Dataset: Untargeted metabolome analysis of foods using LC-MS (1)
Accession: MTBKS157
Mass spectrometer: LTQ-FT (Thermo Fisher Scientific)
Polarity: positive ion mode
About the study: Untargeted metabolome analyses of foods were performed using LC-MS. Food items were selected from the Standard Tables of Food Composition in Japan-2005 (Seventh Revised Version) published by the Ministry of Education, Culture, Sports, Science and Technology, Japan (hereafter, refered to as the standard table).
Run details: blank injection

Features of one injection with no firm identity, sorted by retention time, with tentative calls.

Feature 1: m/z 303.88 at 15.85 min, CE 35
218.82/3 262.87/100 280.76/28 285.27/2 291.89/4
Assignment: Reads as inorganic or metal-containing ion. Confidence 0.65.

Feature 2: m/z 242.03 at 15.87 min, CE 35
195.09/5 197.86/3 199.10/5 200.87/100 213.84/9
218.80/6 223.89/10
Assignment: Reads as inorganic or metal-containing ion. Confidence 0.65.

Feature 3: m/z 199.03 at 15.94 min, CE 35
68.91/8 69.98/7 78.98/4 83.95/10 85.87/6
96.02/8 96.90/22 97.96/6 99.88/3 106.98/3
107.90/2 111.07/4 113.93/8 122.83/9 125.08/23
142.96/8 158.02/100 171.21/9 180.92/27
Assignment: Reads as inorganic or metal-containing ion. Confidence 0.65. The spectrum may be mixed.

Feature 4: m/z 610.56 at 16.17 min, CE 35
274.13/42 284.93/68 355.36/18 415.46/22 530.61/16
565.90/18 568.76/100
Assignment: Reads as inorganic or metal-containing ion. Confidence 0.65.

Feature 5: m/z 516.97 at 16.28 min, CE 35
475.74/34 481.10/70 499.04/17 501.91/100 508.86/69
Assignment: Reads as inorganic or metal-containing ion. Confidence 0.65. The spectrum may be mixed.

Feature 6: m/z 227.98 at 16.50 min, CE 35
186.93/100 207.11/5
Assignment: Reads as inorganic or metal-containing ion. Confidence 0.65. The spectrum may be mixed.

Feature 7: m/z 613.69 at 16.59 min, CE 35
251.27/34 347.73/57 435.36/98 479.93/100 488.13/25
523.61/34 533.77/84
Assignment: Reads as inorganic or metal-containing ion. Confidence 0.65. The spectrum may be mixed.

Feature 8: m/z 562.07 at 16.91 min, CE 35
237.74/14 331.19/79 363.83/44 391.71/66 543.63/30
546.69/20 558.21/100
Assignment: Reads as inorganic or metal-containing ion. Confidence 0.65.

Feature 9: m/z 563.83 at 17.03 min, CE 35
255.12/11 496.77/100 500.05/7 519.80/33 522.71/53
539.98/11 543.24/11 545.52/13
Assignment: Reads as inorganic or metal-containing ion. Confidence 0.65.

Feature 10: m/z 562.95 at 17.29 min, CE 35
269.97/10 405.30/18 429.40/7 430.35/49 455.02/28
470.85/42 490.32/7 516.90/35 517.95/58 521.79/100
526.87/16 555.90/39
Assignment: Reads as inorganic or metal-containing ion. Confidence 0.65.

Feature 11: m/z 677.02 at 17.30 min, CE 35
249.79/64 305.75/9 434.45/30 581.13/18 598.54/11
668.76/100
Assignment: Reads as inorganic or metal-containing ion. Confidence 0.65.

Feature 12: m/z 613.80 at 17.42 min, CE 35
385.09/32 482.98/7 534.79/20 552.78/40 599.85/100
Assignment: Reads as inorganic or metal-containing ion. Confidence 0.65.

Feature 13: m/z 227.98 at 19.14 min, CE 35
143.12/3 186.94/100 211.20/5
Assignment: Reads as inorganic or metal-containing ion. Confidence 0.65.

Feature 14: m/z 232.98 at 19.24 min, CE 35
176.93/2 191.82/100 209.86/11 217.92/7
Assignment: Reads as inorganic or metal-containing ion. Confidence 0.65.

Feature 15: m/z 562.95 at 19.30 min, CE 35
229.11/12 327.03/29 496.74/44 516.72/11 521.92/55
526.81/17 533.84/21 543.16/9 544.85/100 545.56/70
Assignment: Reads as inorganic or metal-containing ion. Confidence 0.65.

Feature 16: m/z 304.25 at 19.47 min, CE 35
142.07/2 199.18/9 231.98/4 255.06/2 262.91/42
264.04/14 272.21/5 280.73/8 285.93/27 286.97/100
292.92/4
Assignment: Tentative composition C16H34NO4+. Another ion of the same compound would help confirm this.

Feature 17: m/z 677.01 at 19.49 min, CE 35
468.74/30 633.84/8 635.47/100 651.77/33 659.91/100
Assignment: Reads as inorganic or metal-containing ion. Confidence 0.65.

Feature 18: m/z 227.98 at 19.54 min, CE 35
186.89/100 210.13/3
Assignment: Reads as inorganic or metal-containing ion. Confidence 0.65.

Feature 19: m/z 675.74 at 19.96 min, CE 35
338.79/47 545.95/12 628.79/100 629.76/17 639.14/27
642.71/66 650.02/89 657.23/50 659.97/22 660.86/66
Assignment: Reads as inorganic or metal-containing ion. Confidence 0.65.

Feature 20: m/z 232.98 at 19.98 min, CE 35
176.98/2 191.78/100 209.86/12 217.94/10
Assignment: Reads as inorganic or metal-containing ion. Confidence 0.80. The spectrum may be mixed.

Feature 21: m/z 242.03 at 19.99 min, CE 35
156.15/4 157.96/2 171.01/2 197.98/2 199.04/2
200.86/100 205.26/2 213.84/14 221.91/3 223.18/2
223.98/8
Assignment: Reads as inorganic or metal-containing ion. Confidence 0.65.

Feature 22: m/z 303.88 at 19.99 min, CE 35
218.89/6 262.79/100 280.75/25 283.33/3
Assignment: Reads as inorganic or metal-containing ion. Confidence 0.65.
